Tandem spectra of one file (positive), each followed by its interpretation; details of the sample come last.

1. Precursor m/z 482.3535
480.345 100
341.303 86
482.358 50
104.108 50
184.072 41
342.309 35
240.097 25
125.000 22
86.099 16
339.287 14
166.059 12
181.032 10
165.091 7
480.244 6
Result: Ion formula C24H53NO6P+; adduct and structure open. It comes off at 6.4 min.

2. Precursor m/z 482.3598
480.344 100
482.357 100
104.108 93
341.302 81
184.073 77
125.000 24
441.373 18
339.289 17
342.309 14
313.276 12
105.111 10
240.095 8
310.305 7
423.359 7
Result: Ion formula C24H53NO6P+; adduct and structure open. Class: Glycerophospholipids. It comes off at 6.5 min.
Annotated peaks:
- 104.108 = C5H14NO+
- 125.000 = C2H6O4P+
- 184.073 = C5H15NO4P+
- 339.289 = C21H39O3+ loss of C3H14NO3P
- 341.302 = C21H41O3+ loss of C3H12NO3P
- 423.359 = C23H52O4P+ loss of CHNO2
- 482.357 = C24H53NO6P+ precursor

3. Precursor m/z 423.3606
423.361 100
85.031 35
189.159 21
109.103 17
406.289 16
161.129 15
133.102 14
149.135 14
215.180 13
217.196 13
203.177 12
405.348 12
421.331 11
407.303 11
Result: Best ion formula, uncertain: C30H47O+. It comes off at 6.5 min.

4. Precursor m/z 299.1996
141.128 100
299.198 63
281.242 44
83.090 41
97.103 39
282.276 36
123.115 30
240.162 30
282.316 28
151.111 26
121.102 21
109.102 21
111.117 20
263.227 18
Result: Best ion formula, uncertain: C20H27O2+. It comes off at 6.5 min.

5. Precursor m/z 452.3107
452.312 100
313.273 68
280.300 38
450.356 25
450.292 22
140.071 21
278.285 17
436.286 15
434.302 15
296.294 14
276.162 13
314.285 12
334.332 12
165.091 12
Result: Best ion formula, uncertain: C22H47NO6P+. It comes off at 6.5 min.

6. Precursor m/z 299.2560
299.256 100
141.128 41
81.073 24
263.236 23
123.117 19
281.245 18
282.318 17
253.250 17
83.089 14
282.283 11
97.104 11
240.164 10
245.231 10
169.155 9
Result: Ion formula C18H35O3+; adduct and structure open. It comes off at 6.5 min.

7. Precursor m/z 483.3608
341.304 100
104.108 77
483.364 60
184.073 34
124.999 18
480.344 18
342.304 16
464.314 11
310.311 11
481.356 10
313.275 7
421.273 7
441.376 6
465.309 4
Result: Probably LPC O-16:0, C24H52NO6P, as [M+H]+. What was isolated is the M+1 isotope of that ion. It comes off at 6.5 min.

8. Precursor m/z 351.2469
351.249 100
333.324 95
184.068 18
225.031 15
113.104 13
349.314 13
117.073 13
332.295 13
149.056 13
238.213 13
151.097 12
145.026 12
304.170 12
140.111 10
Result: Ion formula C19H36NaO4+; adduct and structure open. This ion alone may not settle the call. It comes off at 6.5 min.

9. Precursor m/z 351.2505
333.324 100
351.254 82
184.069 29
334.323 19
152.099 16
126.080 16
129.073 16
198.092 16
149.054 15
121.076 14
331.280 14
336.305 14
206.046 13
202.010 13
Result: Ion formula C19H36NaO4+; adduct and structure open. This ion alone may not settle the call. It comes off at 6.5 min.

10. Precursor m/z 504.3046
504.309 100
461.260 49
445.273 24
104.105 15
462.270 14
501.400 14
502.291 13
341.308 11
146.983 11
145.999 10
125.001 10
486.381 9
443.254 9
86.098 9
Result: Ion formula C23H48NNaO7P+; adduct and structure open. This scan alone may not settle the call. It comes off at 6.6 min.

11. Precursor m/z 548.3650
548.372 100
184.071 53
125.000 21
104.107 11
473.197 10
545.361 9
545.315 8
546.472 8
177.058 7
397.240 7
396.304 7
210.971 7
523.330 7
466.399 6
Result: Ion formula C28H55NO7P+; adduct and structure open. This scan alone may not settle the call. It comes off at 6.6 min.

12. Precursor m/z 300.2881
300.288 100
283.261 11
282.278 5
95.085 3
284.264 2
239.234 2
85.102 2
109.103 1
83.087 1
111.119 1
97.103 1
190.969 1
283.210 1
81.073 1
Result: [M+H]+ of C18H37NO2; a weak lead is Palmitoylethanolamide, CCCCCCCCCCCCCCCC(=O)NCCO or something close to it. This scan alone may not settle the call. It comes off at 6.6 min.
Annotated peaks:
- 95.085 = C7H11+
- 282.278 = C18H36NO+ loss of H2O
- 283.261 = C18H35O2+ loss of NH3
- 300.288 = C18H38NO2+ precursor
Candidates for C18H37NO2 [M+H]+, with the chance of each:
- Palmitoylethanolamide, CCCCCCCCCCCCCCCC(=O)NCCO (0.20)
- N-(3-hydroxypropyl)pentadecanamide, CCCCCCCCCCCCCCC(=O)NCCCO (0.03)
- none of these (0.77)

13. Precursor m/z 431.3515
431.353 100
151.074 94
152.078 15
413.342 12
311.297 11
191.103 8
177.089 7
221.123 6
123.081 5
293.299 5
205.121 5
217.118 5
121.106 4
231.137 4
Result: Ion formula C28H47O3+; adduct and structure open. This scan alone may not settle the call. It comes off at 6.6 min.
Annotated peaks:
- 123.081 = C8H11O+
- 151.074 = C9H11O2+
- 177.089 = C11H13O2+
- 205.121 = C13H17O2+
- 413.342 = C28H45O2+ loss of H2O
- 431.353 = C28H47O3+ precursor

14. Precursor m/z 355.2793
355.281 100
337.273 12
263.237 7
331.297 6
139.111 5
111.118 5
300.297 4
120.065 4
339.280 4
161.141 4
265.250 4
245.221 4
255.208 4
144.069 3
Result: Ion formula C21H39O4+; adduct and structure open. This scan alone may not settle the call. It comes off at 6.6 min.

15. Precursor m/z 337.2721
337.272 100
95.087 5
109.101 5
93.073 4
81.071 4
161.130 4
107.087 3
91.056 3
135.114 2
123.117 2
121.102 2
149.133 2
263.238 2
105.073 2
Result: Ion formula C21H37O3+; adduct and structure open. It comes off at 6.7 min.

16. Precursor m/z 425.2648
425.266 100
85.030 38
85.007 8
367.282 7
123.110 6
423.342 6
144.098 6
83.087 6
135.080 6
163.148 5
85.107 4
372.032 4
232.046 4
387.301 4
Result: Best ion formula, uncertain: C27H37O4+. This scan alone may not settle the call. It comes off at 6.7 min.

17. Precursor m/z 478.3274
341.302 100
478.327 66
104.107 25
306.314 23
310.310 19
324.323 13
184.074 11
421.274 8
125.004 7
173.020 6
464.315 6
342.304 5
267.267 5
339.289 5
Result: Tentatively the lipid LPC 16:0 (C24H50NO7P, [M+H-H2O]+). This scan alone may not settle the call. It comes off at 6.7 min.
Annotated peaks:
- 104.107 = C5H14NO+
- 173.020 = C3H10O6P+
- 267.267 = C18H35O+
- 306.314 = C21H40N+ loss of C3H9O6P
- 310.310 = C20H40NO+ loss of C4H9O5P
- 339.289 = C21H39O3+ loss of C3H10NO3P
- 341.302 = C21H41O3+ loss of C3H8NO3P
- 464.315 = C23H47NO6P+ loss of CH2
- 478.327 = C24H49NO6P+ precursor

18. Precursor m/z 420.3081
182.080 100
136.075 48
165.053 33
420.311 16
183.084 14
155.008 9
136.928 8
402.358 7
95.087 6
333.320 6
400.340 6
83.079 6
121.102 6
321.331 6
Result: [M+H]+ of C25H41NO4; probably Tyr-C16:0, CCCCCCCCCCCCCCCC(=O)NC(Cc1ccc(O)cc1)C(=O)O or a near isomer. It comes off at 6.7 min.
Annotated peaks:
- 121.102 = C9H13+
- 136.075 = C8H10NO+
- 165.053 = C9H9O3+
- 182.080 = C9H12NO3+
- 420.311 = C25H42NO4+ precursor
Candidates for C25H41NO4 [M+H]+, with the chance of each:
- Tyr-C16:0, CCCCCCCCCCCCCCCC(=O)NC(Cc1ccc(O)cc1)C(=O)O (0.10)
- none of these (0.90)

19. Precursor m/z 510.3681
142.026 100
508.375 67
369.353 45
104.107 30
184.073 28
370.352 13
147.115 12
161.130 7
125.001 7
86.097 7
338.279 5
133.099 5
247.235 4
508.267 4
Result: Best ion formula, uncertain: C26H57NO4PS+. It comes off at 6.7 min.
Annotated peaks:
- 86.097 = C5H12N+
- 104.107 = C5H14NO+
- 125.001 = C2H6O4P+
- 142.026 = C2H9NO4P+
- 147.115 = C11H15+
- 184.073 = C5H15NO4P+
- 338.279 = C17H41NO3P+ loss of C9H16OS
- 369.353 = C24H49S+ loss of C2H8NO4P
- 370.352 = C23H48NS+ loss of C3H9O4P

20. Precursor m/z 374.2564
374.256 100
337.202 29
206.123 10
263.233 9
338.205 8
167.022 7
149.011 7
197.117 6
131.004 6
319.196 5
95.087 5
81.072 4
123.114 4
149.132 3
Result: Small ions: 149.132 C11H17+. No confident formula. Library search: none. It comes off at 6.7 min.

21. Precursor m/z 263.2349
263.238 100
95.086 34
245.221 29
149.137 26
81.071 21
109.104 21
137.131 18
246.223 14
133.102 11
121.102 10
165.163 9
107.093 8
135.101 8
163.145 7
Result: Ion formula C18H31O+; adduct and structure open. It comes off at 6.8 min.

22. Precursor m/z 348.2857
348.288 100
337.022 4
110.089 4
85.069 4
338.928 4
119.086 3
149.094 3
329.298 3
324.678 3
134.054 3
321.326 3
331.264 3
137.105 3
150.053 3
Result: Best ion formula, uncertain: C22H38NO2+. This scan alone may not settle the call. It comes off at 6.8 min.

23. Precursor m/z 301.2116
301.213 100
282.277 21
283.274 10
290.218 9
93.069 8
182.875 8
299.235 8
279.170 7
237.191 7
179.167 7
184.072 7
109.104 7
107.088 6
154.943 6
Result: Small ions: 93.069 C7H9+. No confident formula. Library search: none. It comes off at 6.8 min.

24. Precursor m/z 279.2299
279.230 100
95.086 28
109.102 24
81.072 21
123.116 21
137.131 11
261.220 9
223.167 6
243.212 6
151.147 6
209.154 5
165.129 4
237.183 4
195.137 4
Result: Probably FA 18:3, C18H30O2, as [M+H]+. It comes off at 6.8 min.
Annotated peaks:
- 95.086 = C7H11+ loss of C11H20O2
- 109.102 = C8H13+ loss of C10H18O2
- 123.116 = C9H15+ loss of C9H16O2
- 137.131 = C10H17+ loss of C8H14O2
- 151.147 = C11H19+ loss of C7H12O2
- 195.137 = C12H19O2+ loss of C6H12
- 209.154 = C13H21O2+ loss of C5H10
- 223.167 = C14H23O2+ loss of C4H8
- 237.183 = C15H25O2+ loss of C3H6
- 243.212 = C18H27+ loss of 2 H2O
- 261.220 = C18H29O+ loss of H2O
- 279.230 = C18H31O2+ precursor

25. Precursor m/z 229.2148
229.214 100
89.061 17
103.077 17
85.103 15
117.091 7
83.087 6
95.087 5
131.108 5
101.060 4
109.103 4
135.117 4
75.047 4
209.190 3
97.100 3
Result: Ion formula C14H29O2+; adduct and structure open. This scan alone may not settle the call. It comes off at 6.8 min.

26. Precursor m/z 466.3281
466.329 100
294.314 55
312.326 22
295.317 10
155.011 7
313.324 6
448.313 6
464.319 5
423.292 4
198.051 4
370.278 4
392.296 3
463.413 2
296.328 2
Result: Ion formula C23H49NO6P+; adduct and structure open. This scan alone may not settle the call. It comes off at 6.9 min.
Annotated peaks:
- 155.011 = C3H8O5P+
- 198.051 = C5H13NO5P+
- 294.314 = C20H40N+ loss of C3H9O6P
- 312.326 = C20H42NO+ loss of C3H7O5P
- 466.329 = C23H49NO6P+ precursor

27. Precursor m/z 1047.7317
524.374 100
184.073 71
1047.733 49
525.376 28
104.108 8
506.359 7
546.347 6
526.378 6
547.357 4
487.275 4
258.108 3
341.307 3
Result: Ion formula C52H109N2O14P2+; adduct and structure open. Some main peaks are unassigned, so the spectrum may be mixed. It comes off at 6.9 min.

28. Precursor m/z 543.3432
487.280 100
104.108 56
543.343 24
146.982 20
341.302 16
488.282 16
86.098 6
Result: Losses from the precursor: C4H8 to 487.280. Small ions: 104.108 C5H14NO+. No confident formula. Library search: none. It comes off at 6.9 min.

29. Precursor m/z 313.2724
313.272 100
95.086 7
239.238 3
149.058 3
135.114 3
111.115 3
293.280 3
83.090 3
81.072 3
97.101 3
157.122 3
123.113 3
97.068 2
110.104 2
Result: Ion formula C19H37O3+; adduct and structure open. It comes off at 7.0 min.

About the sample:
Organism: Homo sapiens
MS platform: impact
Run details: extract: ethanol-water (9:1); method: C18 reverse phase, ESI positive, Maxis Impact HD; clinical group: healthy; time: day 12; material: feces
Dataset: Malawi Legume Study
Keywords: Stool, metabolomics
Repository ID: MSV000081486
